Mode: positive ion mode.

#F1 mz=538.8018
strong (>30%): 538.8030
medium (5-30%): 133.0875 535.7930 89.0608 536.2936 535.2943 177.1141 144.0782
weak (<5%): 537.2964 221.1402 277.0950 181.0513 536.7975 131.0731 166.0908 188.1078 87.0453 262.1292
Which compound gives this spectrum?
Small ions: 89.0608 C4H9O2+, 87.0453 C4H7O2+. Possible markers: 89.0608 (polyethylene glycol unit). Retention time: 237 s.

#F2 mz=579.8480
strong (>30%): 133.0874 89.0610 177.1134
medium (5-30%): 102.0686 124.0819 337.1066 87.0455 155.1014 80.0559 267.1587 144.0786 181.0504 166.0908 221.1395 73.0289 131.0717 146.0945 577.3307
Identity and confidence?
Small ions: 89.0610 C4H9O2+, 87.0455 C4H7O2+, 73.0289 C3H5O2+. Possible markers: 89.0610 (polyethylene glycol unit). Retention time: 242 s.

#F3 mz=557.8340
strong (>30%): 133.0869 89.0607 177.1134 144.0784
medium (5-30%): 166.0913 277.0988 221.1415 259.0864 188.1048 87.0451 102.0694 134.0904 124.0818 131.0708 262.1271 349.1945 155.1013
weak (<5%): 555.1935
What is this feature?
Small ions: 89.0607 C4H9O2+, 87.0451 C4H7O2+. Possible markers: 89.0607 (polyethylene glycol unit). Retention time: 239 s.

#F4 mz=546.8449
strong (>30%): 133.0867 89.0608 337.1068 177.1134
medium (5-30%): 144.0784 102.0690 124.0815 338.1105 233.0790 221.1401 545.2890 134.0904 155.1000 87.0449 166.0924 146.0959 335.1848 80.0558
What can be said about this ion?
Small ions: 89.0608 C4H9O2+, 87.0449 C4H7O2+. Possible markers: 89.0608 (polyethylene glycol unit). Retention time: 238 s.

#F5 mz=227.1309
strong (>30%): 163.1147 145.1027 [C11H13+ loss of CH6O4] 95.0868 [C7H11+ loss of C5H8O4] 93.0714 [C7H9+ loss of C5H10O4] 135.1183 [C10H15+ loss of C2H4O4] 107.0869 [C8H11+ loss of C4H8O4] 105.0360 [C7H5O+ loss of C5H14O3] 79.0561 [C6H7+ loss of C6H12O4] 107.0509 [C7H7O+ loss of C5H12O3] 117.0702 [C9H9+ loss of C3H10O4] 149.0616 [C9H9O2+ loss of C3H10O2] 81.0714 [C6H9+ loss of C6H10O4] 121.1023 [C9H13+ loss of C3H6O4] 91.0561 [C7H7+ loss of C5H12O4] 95.0527 119.0880 [C9H11+ loss of C3H8O4] 105.0710 [C8H9+ loss of C4H10O4]
medium (5-30%): 130.0788
Identity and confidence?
Ion C12H19O4+, likely [M+H]+ of C12H18O4; structure open. A better scan would help confirm this. Retention time: 248 s.

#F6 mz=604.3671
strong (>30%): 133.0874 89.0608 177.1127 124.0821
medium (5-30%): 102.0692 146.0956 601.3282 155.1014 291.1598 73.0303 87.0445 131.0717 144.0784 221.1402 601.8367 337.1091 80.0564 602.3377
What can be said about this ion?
Small ions: 89.0608 C4H9O2+, 87.0445 C4H7O2+, 73.0303 C3H5O2+. Possible markers: 89.0608 (polyethylene glycol unit). Retention time: 245 s.

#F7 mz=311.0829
strong (>30%): 156.0780 [C6H10N3O2+ loss of C6H5NO2S] 156.0127 [C6H6NO2S+ loss of C6H9N3O2] 108.0452 [C6H6NO+]
medium (5-30%): 92.0504 [C6H6N+] 311.0829 [C12H15N4O4S+ precursor] 245.1049 [C12H13N4O2+ loss of H2O2S] 154.0622 [C6H8N3O2+ loss of C6H7NO2S] 155.0698 218.0246 [C6H8N3O4S+ loss of C6H7N] 173.0595 157.0804
weak (<5%): 141.0543 230.0817 110.0609 127.0510 125.0592 157.0153 93.0551
Annotation?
[M+H]+ of C12H14N4O4S, probably Sulfadimethoxine, COc1cc(NS(=O)(=O)c2ccc(N)cc2)nc(OC)n1. Retention time: 232 s.
Chance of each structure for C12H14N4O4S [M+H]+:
  Sulfadimethoxine, COc1cc(NS(=O)(=O)c2ccc(N)cc2)nc(OC)n1, p=0.79
  sulphamoprine, COc1cc(OC)nc(NS(=O)(=O)c2ccc(N)cc2)n1, p=0.09
  Sulfadoxine, COc1ncnc(NS(=O)(=O)c2ccc(N)cc2)c1OC, p=0.05
  not listed, p=0.07

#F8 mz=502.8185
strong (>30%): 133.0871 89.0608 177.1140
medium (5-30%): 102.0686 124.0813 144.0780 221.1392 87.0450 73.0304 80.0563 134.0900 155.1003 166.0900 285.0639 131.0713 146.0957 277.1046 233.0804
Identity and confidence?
Small ions: 89.0608 C4H9O2+, 87.0450 C4H7O2+, 73.0304 C3H5O2+. Possible markers: 89.0608 (polyethylene glycol unit). Retention time: 234 s.

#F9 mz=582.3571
strong (>30%): 133.0872 89.0603 177.1135 102.0685
medium (5-30%): 124.0822 80.0557 267.1575 [C15H23O4+] 146.0949 155.1015 73.0302 [C3H5O2+] 337.1071 221.1407 87.0453 [C4H7O2+] 134.0907 579.3251 131.0716 [C6H11O3+] 111.0727
weak (<5%): 178.1171
Best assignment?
Tentative composition C38H48NO4+. Another ion of the same compound would help confirm this. Retention time: 243 s.

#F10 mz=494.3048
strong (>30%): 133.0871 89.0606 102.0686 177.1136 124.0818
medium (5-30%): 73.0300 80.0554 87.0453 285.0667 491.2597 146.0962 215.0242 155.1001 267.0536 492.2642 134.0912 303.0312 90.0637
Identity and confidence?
Small ions: 89.0606 C4H9O2+, 87.0453 C4H7O2+, 73.0300 C3H5O2+. Possible markers: 89.0606 (polyethylene glycol unit). Retention time: 234 s.

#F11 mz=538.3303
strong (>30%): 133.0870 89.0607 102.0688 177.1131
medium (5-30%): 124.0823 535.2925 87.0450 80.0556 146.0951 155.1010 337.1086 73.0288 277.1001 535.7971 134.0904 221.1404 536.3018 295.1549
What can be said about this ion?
Small ions: 89.0607 C4H9O2+, 87.0450 C4H7O2+, 73.0288 C3H5O2+. Possible markers: 89.0607 (polyethylene glycol unit). Retention time: 238 s.

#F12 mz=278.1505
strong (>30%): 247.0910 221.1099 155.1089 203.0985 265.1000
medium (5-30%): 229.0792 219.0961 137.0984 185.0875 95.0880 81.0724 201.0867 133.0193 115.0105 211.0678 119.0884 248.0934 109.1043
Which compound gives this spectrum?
Tentative composition C17H21NNaO+. Another ion of the same compound would help confirm this. Some main peaks are unassigned, so the spectrum may be mixed. Retention time: 254 s.

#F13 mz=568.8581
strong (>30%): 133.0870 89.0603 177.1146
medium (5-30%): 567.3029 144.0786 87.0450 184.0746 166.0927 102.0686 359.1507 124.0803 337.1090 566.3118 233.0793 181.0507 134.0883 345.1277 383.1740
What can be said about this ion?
Small ions: 89.0603 C4H9O2+, 87.0450 C4H7O2+. Possible markers: 89.0603 (polyethylene glycol unit). Retention time: 242 s.

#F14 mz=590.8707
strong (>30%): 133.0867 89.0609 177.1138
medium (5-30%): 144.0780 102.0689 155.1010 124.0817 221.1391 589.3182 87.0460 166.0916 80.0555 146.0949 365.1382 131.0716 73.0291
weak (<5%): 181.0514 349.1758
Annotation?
Small ions: 89.0609 C4H9O2+, 87.0460 C4H7O2+, 73.0291 C3H5O2+. Possible markers: 89.0609 (polyethylene glycol unit). Retention time: 244 s.

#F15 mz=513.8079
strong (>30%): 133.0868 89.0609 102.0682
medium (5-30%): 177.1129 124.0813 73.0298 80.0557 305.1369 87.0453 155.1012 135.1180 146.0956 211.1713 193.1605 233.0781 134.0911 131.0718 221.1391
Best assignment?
Small ions: 89.0609 C4H9O2+, 87.0453 C4H7O2+, 73.0298 C3H5O2+. Possible markers: 89.0609 (polyethylene glycol unit). Retention time: 236 s.

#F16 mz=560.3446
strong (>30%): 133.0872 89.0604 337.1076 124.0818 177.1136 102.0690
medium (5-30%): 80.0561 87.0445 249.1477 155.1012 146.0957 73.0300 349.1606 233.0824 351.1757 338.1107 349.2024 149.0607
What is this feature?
Small ions: 89.0604 C4H9O2+, 87.0445 C4H7O2+, 73.0300 C3H5O2+. Possible markers: 89.0604 (polyethylene glycol unit). Retention time: 242 s.

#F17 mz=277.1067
strong (>30%): 277.1061 [C13H18NaO5+ precursor]
medium (5-30%): 215.0266 197.0151 105.0372 107.0486
weak (<5%): 149.0968 [C10H13O+ loss of C3H5NaO4] 123.0812 [C8H11O+ loss of C5H7NaO4] 275.1282 143.0013 159.1155 93.0726 158.9977 125.0598 91.0550 [C7H7+ loss of C6H11NaO5] 135.0808 [C9H11O+ loss of C4H7NaO4] 117.0679 95.0491 135.1194 [C10H15+ loss of C3H3NaO5]
Which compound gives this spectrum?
Tentative composition C13H18NaO5+. A better scan would help confirm this. Retention time: 235 s.

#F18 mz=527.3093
strong (>30%): 133.0867 [C6H13O3+] 89.0606 [C4H9O2+] 177.1132 [C8H17O4+]
medium (5-30%): 144.0779 221.1398 [C10H21O5+] 155.1012 124.0825 166.0926 102.0685 87.0450 [C4H7O2+] 134.0907 181.0507 [C9H9O4+] 80.0563 73.0302 [C3H5O2+] 90.0637 146.0956 305.1408
weak (<5%): 525.2819
Annotation?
Tentative composition C24H47O12+. A better scan would help confirm this. Retention time: 237 s.
Chance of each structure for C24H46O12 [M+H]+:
  C#COCCOCCOCCOCCOCCOCCOCCOCCOCCOCCOCCO, p=0.07
  C=C(C)C(=O)OCCOCCOCCOCCOCCOCCOCCOCCOCCOCCO, p=0.04
  not listed, p=0.89

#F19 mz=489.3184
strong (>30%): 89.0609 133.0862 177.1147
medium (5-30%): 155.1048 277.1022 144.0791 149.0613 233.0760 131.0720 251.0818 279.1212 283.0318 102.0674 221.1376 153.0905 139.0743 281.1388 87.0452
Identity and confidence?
Small ions: 89.0609 C4H9O2+, 87.0452 C4H7O2+. Possible markers: 89.0609 (polyethylene glycol unit). Retention time: 232 s.

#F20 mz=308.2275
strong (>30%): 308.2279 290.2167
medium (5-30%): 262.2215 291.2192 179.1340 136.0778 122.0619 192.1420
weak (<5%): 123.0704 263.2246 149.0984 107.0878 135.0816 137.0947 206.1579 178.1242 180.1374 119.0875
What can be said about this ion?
Mass differences fit H2O to 290.2167, CH2O2 to 262.2215. Retention time: 254 s.

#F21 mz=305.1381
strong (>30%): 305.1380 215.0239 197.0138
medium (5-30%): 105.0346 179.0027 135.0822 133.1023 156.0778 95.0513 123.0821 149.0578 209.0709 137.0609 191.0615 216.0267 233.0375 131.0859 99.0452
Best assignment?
Tentative composition C15H22NaO5+. A better scan would help confirm this. Retention time: 231 s.

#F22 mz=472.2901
strong (>30%): 133.0868 [C6H13O3+] 89.0604 [C4H9O2+] 102.0687 124.0817
medium (5-30%): 177.1135 [C8H17O4+] 73.0298 [C3H5O2+] 80.0558 233.0785 87.0453 [C4H7O2+] 146.0949 134.0900 155.1021 265.1401 469.2601 111.0736 90.0632 469.7476
weak (<5%): 221.1396 [C10H21O5+]
Which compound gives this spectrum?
Tentative composition C24H42NO8+. A better scan would help confirm this. Retention time: 231 s.

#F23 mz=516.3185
strong (>30%): 133.0869 [C6H13O3+] 89.0606 [C4H9O2+] 305.1382
medium (5-30%): 102.0688 177.1133 [C8H17O4+] 73.0296 [C3H5O2+] 124.0825 80.0557 87.0447 [C4H7O2+] 146.0950 111.0748 233.0807 [C13H13O4+] 135.1183 [C10H15+] 90.0637 211.1723 [C13H23O2+] 155.1000 307.1515 221.1396 [C10H21O5+]
Which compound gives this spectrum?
Tentative composition C26H46NO9+. A better scan would help confirm this. Retention time: 237 s.

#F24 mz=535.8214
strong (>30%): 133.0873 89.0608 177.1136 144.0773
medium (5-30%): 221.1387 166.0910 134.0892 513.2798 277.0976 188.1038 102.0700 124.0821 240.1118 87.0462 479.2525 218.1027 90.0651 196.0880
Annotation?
Small ions: 89.0608 C4H9O2+, 87.0462 C4H7O2+. Possible markers: 89.0608 (polyethylene glycol unit). Retention time: 237 s.

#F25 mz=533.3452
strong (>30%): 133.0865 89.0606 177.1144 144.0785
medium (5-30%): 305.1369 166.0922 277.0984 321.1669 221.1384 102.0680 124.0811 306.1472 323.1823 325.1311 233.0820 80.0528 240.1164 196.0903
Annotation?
Small ions: 89.0606 C4H9O2+. Possible markers: 89.0606 (polyethylene glycol unit). Retention time: 238 s.

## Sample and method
Source: Homo sapiens
MS platform: maXis
Preparation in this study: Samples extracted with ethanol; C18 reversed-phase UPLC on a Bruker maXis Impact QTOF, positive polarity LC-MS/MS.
This injection: material: oral cavity swab; clinical group: healthy late preterm infant; method: C18 RP-UPLC maXis Impact positive mode
